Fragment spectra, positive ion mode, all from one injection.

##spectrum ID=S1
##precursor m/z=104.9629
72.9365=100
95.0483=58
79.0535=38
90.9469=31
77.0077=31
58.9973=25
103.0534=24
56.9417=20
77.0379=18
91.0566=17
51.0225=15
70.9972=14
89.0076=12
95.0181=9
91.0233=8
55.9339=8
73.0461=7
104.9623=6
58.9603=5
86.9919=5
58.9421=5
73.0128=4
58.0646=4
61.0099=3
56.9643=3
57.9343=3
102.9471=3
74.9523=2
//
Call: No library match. No confident formula. Neutral losses: CH4O to 72.9365. Eluted at 583 s.

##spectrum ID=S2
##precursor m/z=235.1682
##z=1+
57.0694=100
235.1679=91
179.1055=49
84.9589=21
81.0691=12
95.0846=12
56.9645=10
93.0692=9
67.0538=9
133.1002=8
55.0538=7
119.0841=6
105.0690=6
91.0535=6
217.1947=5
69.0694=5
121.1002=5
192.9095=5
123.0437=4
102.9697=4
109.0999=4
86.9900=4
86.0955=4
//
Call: Tentatively 3,5-Ditert-butyl-4-hydroxybenzaldehyde, CC(C)(C)c1cc(C=O)cc(C(C)(C)C)c1O or a related isomer (C15H22O2, [M+H]+). Eluted at 579 s.
Candidates for C15H22O2 [M+H]+, with the chance of each: 3,5-Ditert-butyl-4-hydroxybenzaldehyde, CC(C)(C)c1cc(C=O)cc(C(C)(C)C)c1O 0.36; 3,5-Di-tert-butylsalicylaldehyde, CC(C)(C)c1cc(C=O)c(O)c(C(C)(C)C)c1 0.12; other 0.52
Fragment ions: m/z 55.0538 C4H7+; m/z 57.0694 C4H9+; m/z 67.0538 C5H7+; m/z 69.0694 C5H9+; m/z 81.0691 C6H9+; m/z 91.0535 C7H7+; m/z 93.0692 C7H9+; m/z 95.0846 C7H11+; m/z 105.0690 C8H9+; m/z 119.0841 C9H11+; m/z 121.1002 C9H13+; m/z 123.0437 C7H7O2+; m/z 133.1002 C10H13+; m/z 179.1055 C11H15O2+ loss of C4H8; m/z 235.1679 C15H23O2+ precursor

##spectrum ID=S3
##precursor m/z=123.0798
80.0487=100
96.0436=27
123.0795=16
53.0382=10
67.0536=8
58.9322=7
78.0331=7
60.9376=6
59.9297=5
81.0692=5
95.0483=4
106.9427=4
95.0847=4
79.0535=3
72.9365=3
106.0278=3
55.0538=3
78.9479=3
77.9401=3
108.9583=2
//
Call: Best ion formula, uncertain: C8H11O+. This ion alone may not settle the call. Eluted at 579 s.

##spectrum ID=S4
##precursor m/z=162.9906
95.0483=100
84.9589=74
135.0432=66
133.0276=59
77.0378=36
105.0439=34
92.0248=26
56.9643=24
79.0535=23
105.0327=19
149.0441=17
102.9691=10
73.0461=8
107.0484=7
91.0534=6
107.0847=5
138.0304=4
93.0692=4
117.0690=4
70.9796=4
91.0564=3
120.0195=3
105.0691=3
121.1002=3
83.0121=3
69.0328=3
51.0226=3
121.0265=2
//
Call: Reads as calcium adduct ion (CaC3H7O5+). Eluted at 577 s.

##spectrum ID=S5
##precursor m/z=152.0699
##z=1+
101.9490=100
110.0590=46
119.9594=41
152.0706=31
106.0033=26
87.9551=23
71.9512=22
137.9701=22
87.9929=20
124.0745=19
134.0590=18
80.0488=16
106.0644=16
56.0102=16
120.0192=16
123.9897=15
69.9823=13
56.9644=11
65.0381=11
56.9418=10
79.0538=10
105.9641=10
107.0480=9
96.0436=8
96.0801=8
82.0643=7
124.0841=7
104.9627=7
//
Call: Composition C8H10NO2+; not identified further. Eluted at 577 s.

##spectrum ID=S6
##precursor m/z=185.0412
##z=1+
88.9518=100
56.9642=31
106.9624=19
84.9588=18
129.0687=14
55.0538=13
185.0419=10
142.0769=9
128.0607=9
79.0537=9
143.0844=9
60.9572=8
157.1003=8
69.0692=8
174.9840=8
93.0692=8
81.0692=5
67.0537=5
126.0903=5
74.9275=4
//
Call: Best ion formula, uncertain: C6H10NaO5+. This spectrum alone may not be enough to confirm it. Some main peaks are unassigned, so the spectrum may be mixed. Eluted at 578 s.

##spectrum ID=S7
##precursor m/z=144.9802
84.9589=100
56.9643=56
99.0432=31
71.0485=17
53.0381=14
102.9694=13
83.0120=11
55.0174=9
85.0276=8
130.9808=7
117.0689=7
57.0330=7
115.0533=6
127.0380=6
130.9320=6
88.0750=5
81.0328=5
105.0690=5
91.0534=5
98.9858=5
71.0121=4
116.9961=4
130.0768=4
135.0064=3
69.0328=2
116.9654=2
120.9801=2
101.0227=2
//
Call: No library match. No confident formula. Neutral losses: C2H2O to 102.9694, C2H4O2 to 84.9589. Low-mass fragments fit 83.0120 C4H3O2+. Eluted at 578 s.

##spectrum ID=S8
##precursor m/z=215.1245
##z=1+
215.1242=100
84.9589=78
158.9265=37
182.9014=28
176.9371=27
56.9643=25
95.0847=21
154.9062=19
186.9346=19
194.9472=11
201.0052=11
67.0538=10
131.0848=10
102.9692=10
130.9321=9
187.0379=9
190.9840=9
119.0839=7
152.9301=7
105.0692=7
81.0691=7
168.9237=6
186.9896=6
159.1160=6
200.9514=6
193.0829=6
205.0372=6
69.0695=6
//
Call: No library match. No confident formula. Eluted at 583 s.

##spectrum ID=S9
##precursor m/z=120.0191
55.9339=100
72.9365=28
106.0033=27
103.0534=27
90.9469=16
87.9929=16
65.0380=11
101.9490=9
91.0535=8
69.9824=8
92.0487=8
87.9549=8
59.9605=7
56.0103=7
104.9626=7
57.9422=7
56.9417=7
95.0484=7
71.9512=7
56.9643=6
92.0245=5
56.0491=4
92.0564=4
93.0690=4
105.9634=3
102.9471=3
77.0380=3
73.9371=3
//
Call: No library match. No confident formula. Neutral losses: CH4O to 87.9929. Low-mass fragments fit 65.0380 C5H5+. Eluted at 582 s.

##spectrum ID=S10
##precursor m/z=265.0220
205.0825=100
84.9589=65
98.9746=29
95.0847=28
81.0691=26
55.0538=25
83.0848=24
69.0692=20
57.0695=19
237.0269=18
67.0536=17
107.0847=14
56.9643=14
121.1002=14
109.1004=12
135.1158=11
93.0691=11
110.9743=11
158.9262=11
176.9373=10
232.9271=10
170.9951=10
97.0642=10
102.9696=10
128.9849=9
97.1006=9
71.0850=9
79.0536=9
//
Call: Reads as calcium adduct ion (CaC7H13O8+). This scan alone may not settle the call. Eluted at 579 s.

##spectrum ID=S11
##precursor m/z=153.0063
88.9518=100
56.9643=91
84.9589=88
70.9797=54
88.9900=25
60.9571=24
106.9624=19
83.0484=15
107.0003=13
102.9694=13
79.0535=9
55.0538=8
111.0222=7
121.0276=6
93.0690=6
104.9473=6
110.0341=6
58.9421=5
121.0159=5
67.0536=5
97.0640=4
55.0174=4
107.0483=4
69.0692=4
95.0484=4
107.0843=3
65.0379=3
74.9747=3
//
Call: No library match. No confident formula. Neutral losses: CH2O2 to 107.0003, CH2O2 + H2O to 88.9900. Eluted at 580 s.

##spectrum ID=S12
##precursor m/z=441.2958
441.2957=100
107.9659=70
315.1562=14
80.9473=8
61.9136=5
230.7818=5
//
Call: Best ion formula, uncertain: C26H42NaO4+. Eluted at 576 s.

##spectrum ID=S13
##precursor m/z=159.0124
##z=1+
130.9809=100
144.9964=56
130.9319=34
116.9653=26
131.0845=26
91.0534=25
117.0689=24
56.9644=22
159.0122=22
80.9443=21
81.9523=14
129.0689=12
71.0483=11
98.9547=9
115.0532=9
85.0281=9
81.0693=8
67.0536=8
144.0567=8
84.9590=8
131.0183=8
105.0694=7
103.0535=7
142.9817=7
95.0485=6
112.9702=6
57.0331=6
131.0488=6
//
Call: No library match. No confident formula. Neutral losses: C2H4 to 130.9809, C3H6 to 116.9653. Low-mass fragments fit 85.0281 C4H5O2+, 57.0331 C3H5O+. Eluted at 579 s.

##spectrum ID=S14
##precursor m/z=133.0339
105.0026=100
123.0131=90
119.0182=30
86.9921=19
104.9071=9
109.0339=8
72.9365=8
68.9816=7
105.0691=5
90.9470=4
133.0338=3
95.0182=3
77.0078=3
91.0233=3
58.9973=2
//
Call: Reads as magnesium adduct ion (MgC3H9O4+). Eluted at 579 s.

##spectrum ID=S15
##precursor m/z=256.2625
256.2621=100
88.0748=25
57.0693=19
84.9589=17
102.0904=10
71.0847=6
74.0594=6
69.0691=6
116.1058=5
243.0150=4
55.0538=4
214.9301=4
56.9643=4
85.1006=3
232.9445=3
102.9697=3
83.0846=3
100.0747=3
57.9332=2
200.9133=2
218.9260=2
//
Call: Likely Palmitamide, CCCCCCCCCCCCCCCC(N)=O or a close isomer (C16H33NO, [M+H]+). Class: Fatty Acyls. Eluted at 578 s.
Candidates for C16H33NO [M+H]+, with the chance of each: Palmitamide, CCCCCCCCCCCCCCCC(N)=O 0.44; other 0.56
Fragment ions: m/z 55.0538 C4H7+; m/z 57.0693 C4H9+; m/z 69.0691 C5H9+; m/z 71.0847 C5H11+; m/z 74.0594 C3H8NO+; m/z 83.0846 C6H11+; m/z 85.1006 C6H13+; m/z 88.0748 C4H10NO+; m/z 100.0747 C5H10NO+; m/z 102.0904 C5H12NO+; m/z 116.1058 C6H14NO+; m/z 256.2621 C16H34NO+ precursor

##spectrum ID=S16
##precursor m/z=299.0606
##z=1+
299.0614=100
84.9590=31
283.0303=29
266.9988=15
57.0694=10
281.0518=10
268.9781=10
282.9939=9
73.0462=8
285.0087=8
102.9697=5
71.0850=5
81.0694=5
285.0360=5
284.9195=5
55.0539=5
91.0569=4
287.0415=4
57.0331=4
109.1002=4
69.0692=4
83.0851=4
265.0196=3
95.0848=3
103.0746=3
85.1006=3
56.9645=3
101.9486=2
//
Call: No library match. No confident formula. Low-mass fragments fit 95.0848 C7H11+, 85.1006 C6H13+, 83.0851 C6H11+, 81.0694 C6H9+, 71.0850 C5H11+, 69.0692 C5H9+, 57.0694 C4H9+, 57.0331 C3H5O+, 55.0539 C4H7+. Eluted at 576 s.

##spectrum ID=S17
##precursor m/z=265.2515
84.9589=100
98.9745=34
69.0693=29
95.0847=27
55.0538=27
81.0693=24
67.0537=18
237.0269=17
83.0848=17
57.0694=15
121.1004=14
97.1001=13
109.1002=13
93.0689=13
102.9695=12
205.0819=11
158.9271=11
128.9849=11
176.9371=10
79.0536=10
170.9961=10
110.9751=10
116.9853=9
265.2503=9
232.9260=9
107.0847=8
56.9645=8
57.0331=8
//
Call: Composition C18H33O+; not identified further. Eluted at 581 s.
Fragment ions: m/z 55.0538 C4H7+; m/z 57.0331 C3H5O+; m/z 57.0694 C4H9+; m/z 67.0537 C5H7+; m/z 69.0693 C5H9+; m/z 79.0536 C6H7+; m/z 81.0693 C6H9+; m/z 83.0848 C6H11+; m/z 93.0689 C7H9+; m/z 95.0847 C7H11+; m/z 97.1001 C7H13+; m/z 107.0847 C8H11+; m/z 109.1002 C8H13+; m/z 121.1004 C9H13+; m/z 265.2503 C18H33O+ precursor

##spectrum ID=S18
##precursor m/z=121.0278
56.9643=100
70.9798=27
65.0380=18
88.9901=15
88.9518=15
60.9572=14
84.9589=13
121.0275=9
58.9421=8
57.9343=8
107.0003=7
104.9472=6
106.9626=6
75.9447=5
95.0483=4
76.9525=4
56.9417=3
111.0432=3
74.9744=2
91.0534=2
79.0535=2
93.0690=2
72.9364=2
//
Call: Reads as calcium adduct ion (CaCH9N2O2+). Eluted at 580 s.

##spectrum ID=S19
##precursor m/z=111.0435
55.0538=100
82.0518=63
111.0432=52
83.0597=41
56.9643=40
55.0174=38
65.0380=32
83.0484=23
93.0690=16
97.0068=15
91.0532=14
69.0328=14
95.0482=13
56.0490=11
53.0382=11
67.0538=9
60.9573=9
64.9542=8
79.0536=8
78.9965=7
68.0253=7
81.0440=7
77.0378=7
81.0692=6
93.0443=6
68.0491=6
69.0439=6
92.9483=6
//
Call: Likely formula C6H6O2 ([M+H]+, ion C6H7O2+). Eluted at 577 s.
Candidates for C6H6O2 [M+H]+, with the chance of each: Hydroquinone, Oc1ccc(O)cc1 0.05; Resorcinol, Oc1cccc(O)c1 0.04; Catechol, Oc1ccccc1O 0.04; other 0.87
Fragment ions: m/z 53.0382 C4H5+ loss of C2H2O2; m/z 55.0174 C3H3O+ loss of C3H4O; m/z 55.0538 C4H7+ loss of C2O2; m/z 65.0380 C5H5+ loss of CH2O2; m/z 67.0538 C5H7+ loss of CO2; m/z 69.0328 C4H5O+ loss of C2H2O; m/z 83.0484 C5H7O+ loss of CO; m/z 111.0432 C6H7O2+ precursor

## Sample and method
Instrument: Orbitrap Fusion Lumos
Method: C18 HSS T3, positive mode
Run type: blank
Study: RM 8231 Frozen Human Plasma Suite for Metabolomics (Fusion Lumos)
